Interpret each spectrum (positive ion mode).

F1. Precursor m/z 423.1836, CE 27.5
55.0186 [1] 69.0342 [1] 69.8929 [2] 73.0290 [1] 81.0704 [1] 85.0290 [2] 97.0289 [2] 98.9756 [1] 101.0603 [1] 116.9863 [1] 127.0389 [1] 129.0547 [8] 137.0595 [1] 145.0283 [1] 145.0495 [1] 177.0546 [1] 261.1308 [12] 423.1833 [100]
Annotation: Best ion formula, uncertain: C16H32NaO11+.
Peaks:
  55.0186 C3H3O+
  69.0342 C4H5O+
  73.0290 C3H5O2+
  81.0704 C6H9+
  85.0290 C4H5O2+
  97.0289 C5H5O2+
  101.0603 C5H9O2+
  127.0389 C6H7O3+
  129.0547 C6H9O3+
  137.0595 C8H9O2+
  145.0283 C9H5O2+
  145.0495 C6H9O4+
  177.0546 C10H9O3+
  261.1308 C10H22NaO6+ (loss of C6H10O5)
  423.1833 C16H32NaO11+ precursor

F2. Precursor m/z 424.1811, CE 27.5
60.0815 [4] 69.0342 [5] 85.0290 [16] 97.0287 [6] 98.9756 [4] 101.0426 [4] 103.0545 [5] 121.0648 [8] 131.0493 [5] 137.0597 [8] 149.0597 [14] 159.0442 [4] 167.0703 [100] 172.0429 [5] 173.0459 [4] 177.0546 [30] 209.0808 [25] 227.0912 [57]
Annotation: Tentatively COc1cc(C(O)C(CO)OC2OC(CO)C(O)C(O)C2O)cc(OC)c1O or a related isomer (C17H26O11, [M+NH4]+).
Peaks:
  69.0342 C4H5O+
  85.0290 C4H5O2+
  97.0287 C5H5O2+
  103.0545 C8H7+
  121.0648 C8H9O+
  131.0493 C9H7O+
  137.0597 C8H9O2+
  149.0597 C9H9O2+
  167.0703 C9H11O3+
  177.0546 C10H9O3+
  209.0808 C11H13O4+
  227.0912 C11H15O5+ (loss of C6H15NO6)
Structure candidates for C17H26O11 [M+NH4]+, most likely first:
  COc1cc(C(O)C(O)CO)cc(OC)c1OC1OC(CO)C(O)C(O)C1O (15%)
  COc1cc(C(O)C(CO)OC2OC(CO)C(O)C(O)C2O)cc(OC)c1O (13%)
  COc1cc(C(OC2OC(CO)C(O)C(O)C2O)C(O)CO)cc(OC)c1O (12%)
  COc1cc(C(O)C(O)COC2OC(CO)C(O)C(O)C2O)cc(OC)c1O (3%)
  none of these (57%)

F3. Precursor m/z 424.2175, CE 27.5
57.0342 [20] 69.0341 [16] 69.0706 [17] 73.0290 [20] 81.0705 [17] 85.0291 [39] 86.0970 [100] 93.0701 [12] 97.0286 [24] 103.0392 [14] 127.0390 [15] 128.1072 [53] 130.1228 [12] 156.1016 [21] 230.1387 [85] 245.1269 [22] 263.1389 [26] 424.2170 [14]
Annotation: Best ion formula, uncertain: C18H34NO10+.
Peaks:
  57.0342 C3H5O+
  69.0341 C4H5O+
  69.0706 C5H9+
  73.0290 C3H5O2+
  81.0705 C6H9+
  85.0291 C4H5O2+
  86.0970 C5H12N+
  93.0701 C7H9+
  97.0286 C5H5O2+
  103.0392 C4H7O3+
  127.0390 C6H7O3+
  128.1072 C7H14NO+
  130.1228 C7H16NO+
  156.1016 C8H14NO2+
  230.1387 C11H20NO4+ (loss of C7H14O6)
  424.2170 C18H34NO10+ precursor

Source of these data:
Species named by the depositors: Lespedeza thunbergii subsp. Formosa
MS platform: Q Exactive
Dataset: Reference metabolome of Lespedeza thunbergii subsp. Formosa, several tissues, redundant spectra removed
